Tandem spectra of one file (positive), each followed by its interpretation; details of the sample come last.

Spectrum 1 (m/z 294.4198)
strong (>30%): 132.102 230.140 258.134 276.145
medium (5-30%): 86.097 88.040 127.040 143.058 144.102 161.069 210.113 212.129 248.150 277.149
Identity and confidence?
Fragments with one fitting formula: 88.040 C3H6NO2+, 86.097 C5H12N+. tR 275 s.

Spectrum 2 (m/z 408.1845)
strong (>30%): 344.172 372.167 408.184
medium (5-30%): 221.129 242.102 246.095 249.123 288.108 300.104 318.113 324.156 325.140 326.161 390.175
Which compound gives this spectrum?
Precursor loses H2O to 390.175. tR 275 s.

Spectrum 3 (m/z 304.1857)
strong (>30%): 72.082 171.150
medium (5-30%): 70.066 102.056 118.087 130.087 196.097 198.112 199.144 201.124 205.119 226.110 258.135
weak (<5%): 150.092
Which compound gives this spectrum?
Likely formula C13H25N3O5 ([M+H]+, ion C13H26N3O5+). Confidence 0.78. tR 275 s.
Fragment ions: 70.066 C4H8N+; 72.082 C4H10N+; 102.056 C4H8NO2+; 118.087 C5H12NO2+; 130.087 C6H12NO2+; 150.092 C9H12NO+; 171.150 C9H19N2O+; 196.097 C10H14NO3+; 199.144 C10H19N2O2+; 201.124 C9H17N2O3+; 205.119 C8H17N2O4+ (C5H9NO lost); 258.135 C12H20NO5+ (CH6N2 lost)

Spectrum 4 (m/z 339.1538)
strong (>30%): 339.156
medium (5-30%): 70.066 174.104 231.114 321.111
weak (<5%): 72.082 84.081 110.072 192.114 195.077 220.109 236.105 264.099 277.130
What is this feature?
Fragments with one fitting formula: 174.104 C10H12N3+, 110.072 C5H8N3+, 84.081 C5H10N+, 72.082 C4H10N+, 70.066 C4H8N+. tR 275 s.

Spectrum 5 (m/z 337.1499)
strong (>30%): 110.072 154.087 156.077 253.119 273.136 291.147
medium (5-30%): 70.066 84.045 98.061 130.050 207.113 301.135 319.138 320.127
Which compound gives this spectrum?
Precursor loses CH2O2 to 291.147, CH2O2 + H2O to 273.136. Candidate ion formulas, none certain: C15H21N4O5+ 0.88. If right, neutral C15H20N4O5, [M+H]+. Assuming C15H21N4O5+: fragment formulas: 291.147 C14H19N4O3+, 273.136 C14H17N4O2+, 253.119 C12H17N2O4+, 156.077 C6H10N3O2+, 154.087 C8H12NO2+, 130.050 C5H8NO3+, 110.072 C5H8N3+, 98.061 C5H8NO+, 84.045 C4H6NO+, 70.066 C4H8N+. tR 275 s.

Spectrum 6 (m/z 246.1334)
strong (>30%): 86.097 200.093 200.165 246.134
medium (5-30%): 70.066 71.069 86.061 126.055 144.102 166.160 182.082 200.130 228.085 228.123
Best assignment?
Ion formula C11H20NO5+; adduct and structure open. Class: Carboxylic acids and derivatives. Confidence 1.00. tR 275 s.
Fragment ions: 70.066 C4H8N+; 86.061 C4H8NO+; 86.097 C5H12N+; 126.055 C6H8NO2+; 144.102 C7H14NO2+; 182.082 C9H12NO3+ (C2H8O2 lost); 200.093 C9H14NO4+ (C2H6O lost); 200.130 C10H18NO3+ (CH2O2 lost); 228.123 C11H18NO4+ (H2O lost); 246.134 C11H20NO5+ (precursor)

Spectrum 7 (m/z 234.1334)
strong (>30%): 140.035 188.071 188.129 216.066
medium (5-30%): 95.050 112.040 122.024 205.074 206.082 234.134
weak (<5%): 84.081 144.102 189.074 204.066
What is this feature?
Ion formula C10H20NO5+; adduct and structure open. Much of the strong signal is not assigned to this ion. tR 277 s.

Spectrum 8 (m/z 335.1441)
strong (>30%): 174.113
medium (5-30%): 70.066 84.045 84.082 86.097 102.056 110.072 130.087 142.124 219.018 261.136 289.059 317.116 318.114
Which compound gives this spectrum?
Candidate ion formulas, none certain: C13H23N2O8+ 0.58. If right, neutral C13H22N2O8, [M+H]+. Assuming C13H23N2O8+: assigned ions: 174.113 C8H16NO3+, 142.124 C8H16NO+, 130.087 C6H12NO2+, 102.056 C4H8NO2+, 86.097 C5H12N+, 84.082 C5H10N+, 84.045 C4H6NO+, 70.066 C4H8N+. tR 277 s.

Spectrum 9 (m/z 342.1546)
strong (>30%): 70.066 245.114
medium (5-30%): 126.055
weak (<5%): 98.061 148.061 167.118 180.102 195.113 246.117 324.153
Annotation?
Fragments with one fitting formula: 126.055 C6H8NO2+, 70.066 C4H8N+. tR 277 s.

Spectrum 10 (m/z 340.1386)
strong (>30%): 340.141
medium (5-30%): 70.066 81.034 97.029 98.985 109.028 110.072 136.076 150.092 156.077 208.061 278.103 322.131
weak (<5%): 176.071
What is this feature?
Tentative composition C16H22NO7+. Confidence 0.77. tR 277 s.
Fragment ions: 70.066 C4H8N+; 81.034 C5H5O+; 97.029 C5H5O2+; 109.028 C6H5O2+; 136.076 C8H10NO+; 150.092 C9H12NO+; 176.071 C10H10NO2+; 208.061 C10H10NO4+; 278.103 C14H16NO5+ (C2H6O2 lost); 340.141 C16H22NO7+ (precursor)

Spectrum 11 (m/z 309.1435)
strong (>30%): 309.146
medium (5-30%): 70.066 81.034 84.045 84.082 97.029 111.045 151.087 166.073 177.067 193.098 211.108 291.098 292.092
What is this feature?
Fragments with one fitting formula: 166.073 C6H8N5O+, 151.087 C8H11N2O+, 111.045 C6H7O2+, 97.029 C5H5O2+, 84.082 C5H10N+, 84.045 C4H6NO+, 81.034 C5H5O+, 70.066 C4H8N+. tR 277 s.

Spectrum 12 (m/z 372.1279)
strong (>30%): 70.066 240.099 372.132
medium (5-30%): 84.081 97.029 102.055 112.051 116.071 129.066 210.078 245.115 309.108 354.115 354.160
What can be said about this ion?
Fragments with one fitting formula: 129.066 C5H9N2O2+, 116.071 C5H10NO2+, 112.051 C4H6N3O+, 102.055 C4H8NO2+, 97.029 C5H5O2+, 84.081 C5H10N+, 70.066 C4H8N+. tR 277 s.

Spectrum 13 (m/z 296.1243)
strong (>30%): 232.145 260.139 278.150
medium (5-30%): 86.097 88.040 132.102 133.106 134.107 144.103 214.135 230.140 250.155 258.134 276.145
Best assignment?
Fragments with one fitting formula: 144.103 C7H14NO2+, 132.102 C6H14NO2+, 88.040 C3H6NO2+, 86.097 C5H12N+. tR 278 s.

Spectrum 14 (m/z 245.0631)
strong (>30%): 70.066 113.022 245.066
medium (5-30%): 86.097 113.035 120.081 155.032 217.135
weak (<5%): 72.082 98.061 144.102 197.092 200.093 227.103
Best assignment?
Precursor loses C5H8O4 to 113.022. Fragments with one fitting formula: 113.035 C4H5N2O2+. tR 278 s.

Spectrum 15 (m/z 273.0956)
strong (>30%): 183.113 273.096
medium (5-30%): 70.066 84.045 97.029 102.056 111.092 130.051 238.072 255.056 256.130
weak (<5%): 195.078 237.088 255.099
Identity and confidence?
Fragments with one fitting formula: 130.051 C5H8NO3+, 111.092 C6H11N2+, 102.056 C4H8NO2+, 97.029 C5H5O2+, 84.045 C4H6NO+, 70.066 C4H8N+. tR 278 s.

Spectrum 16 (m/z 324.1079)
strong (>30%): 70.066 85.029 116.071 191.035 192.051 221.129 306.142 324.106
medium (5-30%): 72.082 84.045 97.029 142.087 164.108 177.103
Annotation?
Fragments with one fitting formula: 164.108 C10H14NO+, 142.087 C7H12NO2+, 116.071 C5H10NO2+, 97.029 C5H5O2+, 85.029 C4H5O2+, 84.045 C4H6NO+, 72.082 C4H10N+, 70.066 C4H8N+. tR 278 s.

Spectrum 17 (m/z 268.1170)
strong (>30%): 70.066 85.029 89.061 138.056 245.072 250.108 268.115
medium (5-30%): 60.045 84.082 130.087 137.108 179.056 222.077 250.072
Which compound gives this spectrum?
Precursor loses H2O to 250.108, C2H6O to 222.077. Fragments with one fitting formula: 138.056 C7H8NO2+, 137.108 C8H13N2+, 130.087 C6H12NO2+, 89.061 C4H9O2+, 85.029 C4H5O2+, 84.082 C5H10N+, 70.066 C4H8N+, 60.045 C2H6NO+. tR 278 s.

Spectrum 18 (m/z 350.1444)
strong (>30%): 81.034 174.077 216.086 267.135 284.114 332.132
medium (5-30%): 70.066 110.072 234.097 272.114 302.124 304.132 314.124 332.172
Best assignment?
Precursor loses 2 H2O to 314.124. Fragments with one fitting formula: 110.072 C5H8N3+, 81.034 C5H5O+, 70.066 C4H8N+. tR 278 s.

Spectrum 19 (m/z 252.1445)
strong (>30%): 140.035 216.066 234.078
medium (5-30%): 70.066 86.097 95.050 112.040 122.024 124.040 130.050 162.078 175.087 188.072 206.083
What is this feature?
Ion formula C10H22NO6+; adduct and structure open. This ion alone may not settle the call. Much of the strong signal is not assigned to this ion. tR 278 s.

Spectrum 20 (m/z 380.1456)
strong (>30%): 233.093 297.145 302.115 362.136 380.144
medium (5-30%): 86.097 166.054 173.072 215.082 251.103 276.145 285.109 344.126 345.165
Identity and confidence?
Precursor loses H2O to 362.136, 2 H2O to 344.126, C5H7NO3 to 251.103. Candidate ion formulas, none certain: C17H22N3O7+ 0.82. If right, neutral C17H21N3O7, [M+H]+. Assuming C17H22N3O7+: fragment formulas: 362.136 C17H20N3O6+, 344.126 C17H18N3O5+, 302.115 C15H16N3O4+, 297.145 C14H21N2O5+, 285.109 C12H17N2O6+, 251.103 C12H15N2O4+, 233.093 C12H13N2O3+, 215.082 C12H11N2O2+, 173.072 C10H9N2O+, 86.097 C5H12N+. tR 279 s.

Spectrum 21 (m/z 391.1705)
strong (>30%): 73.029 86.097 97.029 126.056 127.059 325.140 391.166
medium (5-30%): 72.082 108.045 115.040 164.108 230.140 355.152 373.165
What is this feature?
Tentative composition C16H27N2O9+. This ion alone may not settle the call. Confidence 0.90. tR 279 s.
Fragment ions: 72.082 C4H10N+; 73.029 C3H5O2+; 86.097 C5H12N+; 97.029 C5H5O2+; 108.045 C6H6NO+; 115.040 C5H7O3+; 126.056 C6H8NO2+; 164.108 C10H14NO+; 230.140 C11H20NO4+; 325.140 C15H21N2O6+ (CH6O3 lost); 355.152 C16H23N2O7+ (2 H2O lost)

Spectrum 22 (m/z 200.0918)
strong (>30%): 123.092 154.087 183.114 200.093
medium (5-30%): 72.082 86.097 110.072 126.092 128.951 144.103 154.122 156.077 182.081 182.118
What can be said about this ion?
Tentative composition C9H14NO4+. tR 279 s.

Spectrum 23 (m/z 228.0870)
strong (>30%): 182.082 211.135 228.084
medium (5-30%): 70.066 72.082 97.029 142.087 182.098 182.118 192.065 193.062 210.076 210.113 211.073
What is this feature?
Precursor loses CH2O2 to 182.082, C3H2O3 to 142.087. Fragments with one fitting formula: 142.087 C7H12NO2+, 97.029 C5H5O2+, 72.082 C4H10N+, 70.066 C4H8N+. tR 279 s.

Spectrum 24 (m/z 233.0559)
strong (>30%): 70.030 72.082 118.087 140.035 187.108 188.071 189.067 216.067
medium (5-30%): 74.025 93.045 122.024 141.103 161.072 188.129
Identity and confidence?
Precursor loses CO2 to 189.067. Fragments with one fitting formula: 140.035 C6H6NO3+, 93.045 C5H5N2+, 74.025 C2H4NO2+, 70.030 C3H4NO+. tR 279 s.

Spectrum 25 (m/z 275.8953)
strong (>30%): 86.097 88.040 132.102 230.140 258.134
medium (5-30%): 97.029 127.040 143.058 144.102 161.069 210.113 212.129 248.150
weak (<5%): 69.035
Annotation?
No confident match or formula. tR 280 s.

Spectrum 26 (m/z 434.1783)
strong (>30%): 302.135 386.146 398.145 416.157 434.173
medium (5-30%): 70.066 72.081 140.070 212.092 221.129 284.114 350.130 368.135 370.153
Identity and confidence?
Fragments with one fitting formula: 72.081 C4H10N+, 70.066 C4H8N+. tR 280 s.

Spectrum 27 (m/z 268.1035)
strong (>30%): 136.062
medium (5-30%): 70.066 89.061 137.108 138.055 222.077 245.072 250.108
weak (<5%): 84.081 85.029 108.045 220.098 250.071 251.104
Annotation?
Tentatively Adenosine, Nc1ncnc2c1ncn2C1OC(CO)C(O)C1O (C10H13N5O4, [M+H]+). Confidence 0.61. tR 280 s.
Candidates for C10H13N5O4 [M+H]+, with the chance of each: Adenosine, Nc1ncnc2c1ncn2C1OC(CO)C(O)C1O: 61%; something else: 39%
Fragment ions: 70.066 C4H8N+; 89.061 C4H9O2+; 136.062 C5H6N5+; 137.108 C8H13N2+; 138.055 C7H8NO2+

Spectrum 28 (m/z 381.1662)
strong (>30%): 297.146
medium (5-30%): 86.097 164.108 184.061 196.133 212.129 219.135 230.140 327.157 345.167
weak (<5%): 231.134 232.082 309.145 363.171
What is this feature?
Tentative composition C18H25N2O7+. This ion alone may not settle the call. Confidence 0.55. tR 281 s.
Fragment ions: 86.097 C5H12N+; 164.108 C10H14NO+; 184.061 C8H10NO4+; 196.133 C11H18NO2+; 212.129 C11H18NO3+; 219.135 C9H19N2O4+; 230.140 C11H20NO4+; 232.082 C9H14NO6+; 297.146 C14H21N2O5+ (C4H4O2 lost); 309.145 C15H21N2O5+ (C3H4O2 lost); 327.157 C15H23N2O6+ (C3H2O lost)

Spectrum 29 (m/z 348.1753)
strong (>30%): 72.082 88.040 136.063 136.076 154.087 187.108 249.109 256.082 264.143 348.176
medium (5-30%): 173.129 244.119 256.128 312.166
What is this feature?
Fragments with one fitting formula: 173.129 C8H17N2O2+, 154.087 C8H12NO2+, 136.076 C8H10NO+, 136.063 C5H6N5+, 88.040 C3H6NO2+, 72.082 C4H10N+. tR 281 s.

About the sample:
Source given for the study: cereal vinegar sediment (food)
Instrument: Q Exactive HF-X
Preparation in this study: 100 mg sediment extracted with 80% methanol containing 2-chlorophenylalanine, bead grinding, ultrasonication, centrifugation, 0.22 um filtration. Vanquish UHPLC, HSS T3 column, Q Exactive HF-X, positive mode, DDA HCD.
Material: cereal vinegar sediment
Method: positive mode, HSS T3, Q Exactive HF-X
Extract: 80% methanol
Project: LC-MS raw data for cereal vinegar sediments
